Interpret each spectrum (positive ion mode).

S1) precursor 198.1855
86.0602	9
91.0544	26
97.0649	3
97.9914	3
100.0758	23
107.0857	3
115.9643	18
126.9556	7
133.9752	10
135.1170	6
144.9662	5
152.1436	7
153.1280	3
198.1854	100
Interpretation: Tentative composition C12H24NO+. Estimated probability 0.87. Elutes at 5.8 min.
Structure candidates for C12H23NO [M+H]+, most likely first: Azacyclotridecan-2-one, O=C1CCCCCCCCCCCN1, p=25%; 9-methyl-2-methylidenedecanamide, C=C(CCCCCCC(C)C)C(N)=O, p=5%; not listed, p=70%
Assigned peaks: m/z 86.0602 C4H8NO+; m/z 91.0544 C7H7+; m/z 97.0649 C6H9O+; m/z 100.0758 C5H10NO+ (C7H14 lost); m/z 107.0857 C8H11+ (C4H13NO lost); m/z 135.1170 C10H15+ (C2H9NO lost); m/z 152.1436 C10H18N+ (C2H6O lost); m/z 153.1280 C10H17O+ (C2H7N lost); m/z 198.1854 C12H24NO+ precursor

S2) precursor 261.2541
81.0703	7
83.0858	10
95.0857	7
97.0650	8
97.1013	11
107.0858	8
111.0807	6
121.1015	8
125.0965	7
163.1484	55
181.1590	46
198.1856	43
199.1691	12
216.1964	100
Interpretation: Tentative composition C14H33N2O2+. Estimated probability 0.53. Elutes at 6.8 min.
Assigned peaks: m/z 81.0703 C6H9+; m/z 83.0858 C6H11+; m/z 95.0857 C7H11+; m/z 97.0650 C6H9O+; m/z 97.1013 C7H13+; m/z 107.0858 C8H11+; m/z 111.0807 C7H11O+; m/z 121.1015 C9H13+; m/z 125.0965 C8H13O+; m/z 198.1856 C12H24NO+ (C2H9NO lost); m/z 216.1964 C12H26NO2+ (C2H7N lost)

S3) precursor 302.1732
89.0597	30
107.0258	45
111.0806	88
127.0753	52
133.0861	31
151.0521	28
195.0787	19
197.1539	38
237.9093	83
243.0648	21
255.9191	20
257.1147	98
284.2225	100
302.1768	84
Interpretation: Neutral losses: C2H7N to 257.1147. By mass alone: 133.0861 C6H13O3+, 127.0753 C7H11O2+, 111.0806 C7H11O+, 89.0597 C4H9O2+. Elutes at 4.0 min.

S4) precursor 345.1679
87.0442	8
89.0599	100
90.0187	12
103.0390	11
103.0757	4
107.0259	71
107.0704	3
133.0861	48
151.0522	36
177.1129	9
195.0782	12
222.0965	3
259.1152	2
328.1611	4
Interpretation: [M+H]+ of C14H29ClO7; best candidate, uncertain: OCCOCCOCCOCCOCCOCCOCCCl. Likely class: Organooxygen compounds. Estimated probability 0.56. Elutes at 4.8 min.
Structure candidates for C14H29ClO7 [M+H]+, most likely first: OCCOCCOCCOCCOCCOCCOCCCl, p=56%; not listed, p=44%
Assigned peaks: m/z 87.0442 C4H7O2+; m/z 89.0599 C4H9O2+; m/z 103.0390 C4H7O3+; m/z 107.0259 C4H8ClO+; m/z 133.0861 C6H13O3+; m/z 151.0522 C6H12ClO2+; m/z 177.1129 C8H17O4+; m/z 195.0782 C8H16ClO3+

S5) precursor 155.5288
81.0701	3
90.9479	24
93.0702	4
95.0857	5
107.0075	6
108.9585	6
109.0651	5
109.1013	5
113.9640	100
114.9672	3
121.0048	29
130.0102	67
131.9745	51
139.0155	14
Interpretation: No confident match or formula. Elutes at 3.3 min.

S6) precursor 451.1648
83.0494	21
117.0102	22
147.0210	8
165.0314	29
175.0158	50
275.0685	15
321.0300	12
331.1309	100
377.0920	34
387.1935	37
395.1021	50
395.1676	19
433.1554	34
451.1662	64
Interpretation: Tentative composition C19H33O8P2+. Estimated probability 0.61. Elutes at 8.3 min.
Assigned peaks: m/z 83.0494 C5H7O+; m/z 147.0210 C5H8O3P+; m/z 165.0314 C5H10O4P+; m/z 175.0158 C6H8O4P+; m/z 321.0300 C11H15O7P2+; m/z 377.0920 C15H23O7P2+ (C4H10O lost); m/z 395.1021 C15H25O8P2+ (C4H8 lost); m/z 433.1554 C19H31O7P2+ (H2O lost); m/z 451.1662 C19H33O8P2+ precursor

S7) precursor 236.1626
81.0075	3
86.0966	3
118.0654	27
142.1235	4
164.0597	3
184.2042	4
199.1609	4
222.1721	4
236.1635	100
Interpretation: By mass alone: 86.0966 C5H12N+. Elutes at 6.7 min.

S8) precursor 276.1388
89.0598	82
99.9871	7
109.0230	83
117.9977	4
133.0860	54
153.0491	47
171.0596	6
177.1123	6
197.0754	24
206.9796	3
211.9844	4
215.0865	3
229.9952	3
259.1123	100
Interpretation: Neutral losses: NH3 to 259.1123. By mass alone: 133.0860 C6H13O3+, 89.0598 C4H9O2+. Elutes at 4.1 min.

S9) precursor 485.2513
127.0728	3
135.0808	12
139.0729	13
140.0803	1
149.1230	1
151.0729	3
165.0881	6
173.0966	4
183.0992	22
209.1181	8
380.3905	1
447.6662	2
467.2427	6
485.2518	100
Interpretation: By mass alone: 135.0808 C9H11O+. Elutes at 6.0 min.

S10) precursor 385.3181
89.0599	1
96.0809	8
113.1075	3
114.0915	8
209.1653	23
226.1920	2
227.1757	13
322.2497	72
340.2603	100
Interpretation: Ranked ion formulas (unconfirmed): C20H41N4O3+ (100% of fragment height). Top candidate: [M+H]+ of C20H40N4O3. Assuming C20H41N4O3+: fragments: 340.2603 C18H34N3O3+, 322.2497 C18H32N3O2+, 227.1757 C12H23N2O2+, 209.1653 C12H21N2O+, 114.0915 C6H12NO+, 96.0809 C6H10N+. Neutral losses: C2H7N to 340.2603. Elutes at 3.7 min.

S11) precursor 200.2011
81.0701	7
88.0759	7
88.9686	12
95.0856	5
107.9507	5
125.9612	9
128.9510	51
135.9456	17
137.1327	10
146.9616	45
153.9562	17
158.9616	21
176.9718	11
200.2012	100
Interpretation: C12H26NO+; most likely C12H25NO as [M+H]+. No structure assigned. Some main peaks are unassigned, so the spectrum may be mixed. Elutes at 6.1 min.

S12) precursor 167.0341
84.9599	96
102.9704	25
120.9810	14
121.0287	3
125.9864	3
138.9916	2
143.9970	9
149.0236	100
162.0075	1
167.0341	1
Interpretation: C8H7O4+; most likely C8H6O4 as [M+H]+. No structure assigned. Some main peaks are unassigned, so the spectrum may be mixed. Elutes at 3.3 min.

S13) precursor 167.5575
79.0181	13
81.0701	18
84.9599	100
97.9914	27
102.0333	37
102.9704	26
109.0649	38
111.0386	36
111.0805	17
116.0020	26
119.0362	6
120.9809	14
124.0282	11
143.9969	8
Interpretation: Unassigned. Elutes at 4.5 min.

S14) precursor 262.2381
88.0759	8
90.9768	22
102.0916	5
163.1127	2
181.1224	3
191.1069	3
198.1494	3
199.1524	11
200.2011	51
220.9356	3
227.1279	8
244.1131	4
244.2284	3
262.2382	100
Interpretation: [M+H]+ of C14H31NO3; best candidate, uncertain: 2-[2-(2-hydroxyethoxy)ethyl-octylamino]ethanol, CCCCCCCCN(CCO)CCOCCO. Likely class: Organonitrogen compounds. Estimated probability 0.57. Elutes at 5.8 min.
Structure candidates for C14H31NO3 [M+H]+, most likely first: 2-[2-(2-hydroxyethoxy)ethyl-octylamino]ethanol, CCCCCCCCN(CCO)CCOCCO, p=57%; not listed, p=43%
Assigned peaks: m/z 88.0759 C4H10NO+; m/z 102.0916 C5H12NO+; m/z 200.2011 C12H26NO+ (C2H6O2 lost); m/z 244.2284 C14H30NO2+ (H2O lost); m/z 262.2382 C14H32NO3+ precursor

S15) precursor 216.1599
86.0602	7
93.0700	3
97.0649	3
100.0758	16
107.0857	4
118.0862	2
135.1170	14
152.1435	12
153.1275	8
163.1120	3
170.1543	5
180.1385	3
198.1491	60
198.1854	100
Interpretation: C11H22NO3+; most likely C11H21NO3 as [M+H]+. No structure assigned. Estimated probability 0.92. Elutes at 5.8 min.
Assigned peaks: m/z 86.0602 C4H8NO+; m/z 100.0758 C5H10NO+; m/z 107.0857 C8H11+; m/z 135.1170 C10H15+ (CH7NO3 lost); m/z 152.1435 C10H18N+ (CH2O2 + H2O lost); m/z 153.1275 C10H17O+ (CH5NO2 lost); m/z 170.1543 C10H20NO+ (CH2O2 lost); m/z 198.1491 C11H20NO2+ (H2O lost)

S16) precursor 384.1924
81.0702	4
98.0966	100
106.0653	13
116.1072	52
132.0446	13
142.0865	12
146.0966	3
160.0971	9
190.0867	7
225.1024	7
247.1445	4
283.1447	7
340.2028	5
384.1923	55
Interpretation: C21H26N3O4+; most likely C21H25N3O4 as [M+H]+. No structure assigned. Estimated probability 0.84. Elutes at 6.6 min.
Assigned peaks: m/z 81.0702 C6H9+; m/z 98.0966 C6H12N+; m/z 106.0653 C7H8N+; m/z 116.1072 C6H14NO+; m/z 132.0446 C8H6NO+; m/z 142.0865 C7H12NO2+; m/z 160.0971 C7H14NO3+; m/z 190.0867 C11H12NO2+; m/z 225.1024 C14H13N2O+; m/z 283.1447 C17H19N2O2+; m/z 340.2028 C20H26N3O2+ (CO2 lost); m/z 384.1923 C21H26N3O4+ precursor

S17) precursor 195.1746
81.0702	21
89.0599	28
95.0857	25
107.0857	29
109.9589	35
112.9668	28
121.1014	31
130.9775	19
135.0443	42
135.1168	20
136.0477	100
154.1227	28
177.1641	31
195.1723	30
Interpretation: Composition C13H23O+; not identified further. Possibly formed in the source. Elutes at 7.6 min.

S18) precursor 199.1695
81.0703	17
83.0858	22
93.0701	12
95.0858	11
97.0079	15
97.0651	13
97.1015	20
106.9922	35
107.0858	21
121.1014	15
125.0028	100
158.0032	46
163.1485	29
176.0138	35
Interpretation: Composition C12H23O2+; not identified further. Some main peaks are unassigned, so the spectrum may be mixed. Elutes at 6.8 min.

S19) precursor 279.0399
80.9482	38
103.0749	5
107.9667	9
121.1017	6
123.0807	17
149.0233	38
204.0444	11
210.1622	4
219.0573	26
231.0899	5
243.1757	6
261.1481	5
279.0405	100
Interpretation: Not annotated. Elutes at 7.2 min.

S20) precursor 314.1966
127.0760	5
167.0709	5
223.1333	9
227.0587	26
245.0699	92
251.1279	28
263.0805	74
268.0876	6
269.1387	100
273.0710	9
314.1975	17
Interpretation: Neutral losses: C2H7N to 269.1387. By mass alone: 167.0709 C9H11O3+. Elutes at 5.3 min.

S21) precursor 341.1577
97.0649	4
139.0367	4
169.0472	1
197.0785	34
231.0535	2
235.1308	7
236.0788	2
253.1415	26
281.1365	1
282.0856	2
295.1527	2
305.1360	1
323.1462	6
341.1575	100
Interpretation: Tentative composition C15H26NaO7+. Estimated probability 0.72. Elutes at 4.4 min.
Assigned peaks: m/z 97.0649 C6H9O+; m/z 139.0367 C5H8NaO3+; m/z 169.0472 C6H10NaO4+; m/z 197.0785 C8H14NaO4+; m/z 235.1308 C12H20NaO3+; m/z 253.1415 C12H22NaO4+ (C3H4O3 lost); m/z 281.1365 C13H22NaO5+ (C2H4O2 lost); m/z 295.1527 C14H24NaO5+ (CH2O2 lost); m/z 323.1462 C15H24NaO6+ (H2O lost); m/z 341.1575 C15H26NaO7+ precursor

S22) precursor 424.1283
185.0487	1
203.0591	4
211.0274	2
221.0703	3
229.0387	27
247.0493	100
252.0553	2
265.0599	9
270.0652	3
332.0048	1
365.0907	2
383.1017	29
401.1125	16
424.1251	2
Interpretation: Reads as metal adduct ion. Estimated probability 0.55. Elutes at 4.5 min.

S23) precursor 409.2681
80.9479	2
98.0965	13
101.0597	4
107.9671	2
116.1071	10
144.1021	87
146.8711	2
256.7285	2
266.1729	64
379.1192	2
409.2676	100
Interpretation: By mass alone: 144.1021 C7H14NO2+, 116.1071 C6H14NO+, 101.0597 C5H9O2+, 98.0965 C6H12N+. Elutes at 7.8 min.

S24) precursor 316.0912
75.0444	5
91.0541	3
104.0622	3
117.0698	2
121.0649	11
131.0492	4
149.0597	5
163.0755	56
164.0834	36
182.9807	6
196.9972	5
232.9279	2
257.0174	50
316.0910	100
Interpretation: Ranked ion formulas (unconfirmed): C14H23BrNO2+ (84% of fragment height). Neutral losses: C3H9N to 257.0174. By mass alone: 121.0649 C8H9O+, 91.0541 C7H7+, 75.0444 C3H7O2+. Elutes at 5.1 min.

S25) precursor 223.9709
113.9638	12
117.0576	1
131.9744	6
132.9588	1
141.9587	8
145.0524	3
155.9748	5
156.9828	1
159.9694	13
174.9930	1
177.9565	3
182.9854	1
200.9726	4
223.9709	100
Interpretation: Reads as inorganic or metal-containing ion. Estimated probability 0.80. Elutes at 4.0 min.

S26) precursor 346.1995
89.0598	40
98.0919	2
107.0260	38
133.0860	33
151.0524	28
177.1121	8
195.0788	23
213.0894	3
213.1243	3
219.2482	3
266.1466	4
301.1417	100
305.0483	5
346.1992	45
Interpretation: C18H29NNaO4+; most likely C18H29NO4 as [M+Na]+. No structure assigned. This ion alone may not settle the call. Estimated probability 0.72. Elutes at 4.5 min.
Assigned peaks: m/z 301.1417 C16H22NaO4+ (C2H7N lost); m/z 346.1992 C18H29NNaO4+ precursor

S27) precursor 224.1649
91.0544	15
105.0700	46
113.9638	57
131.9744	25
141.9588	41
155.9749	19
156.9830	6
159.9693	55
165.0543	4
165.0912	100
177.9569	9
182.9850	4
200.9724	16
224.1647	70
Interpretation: Tentative composition C13H22NO2+. This ion alone may not settle the call. Elutes at 2.7 min.

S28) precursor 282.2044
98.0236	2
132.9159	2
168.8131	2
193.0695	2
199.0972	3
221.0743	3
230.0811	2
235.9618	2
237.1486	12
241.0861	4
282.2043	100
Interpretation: Composition C14H29NNaO3+; not identified further. This ion alone may not settle the call. Elutes at 7.4 min.

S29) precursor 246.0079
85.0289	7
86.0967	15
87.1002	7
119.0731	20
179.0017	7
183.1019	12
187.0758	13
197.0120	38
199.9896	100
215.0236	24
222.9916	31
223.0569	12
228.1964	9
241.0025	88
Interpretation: By mass alone: 85.0289 C4H5O2+. Elutes at 3.4 min.

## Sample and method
Mass spectrometer: Q Exactive
Run type: blank
Project: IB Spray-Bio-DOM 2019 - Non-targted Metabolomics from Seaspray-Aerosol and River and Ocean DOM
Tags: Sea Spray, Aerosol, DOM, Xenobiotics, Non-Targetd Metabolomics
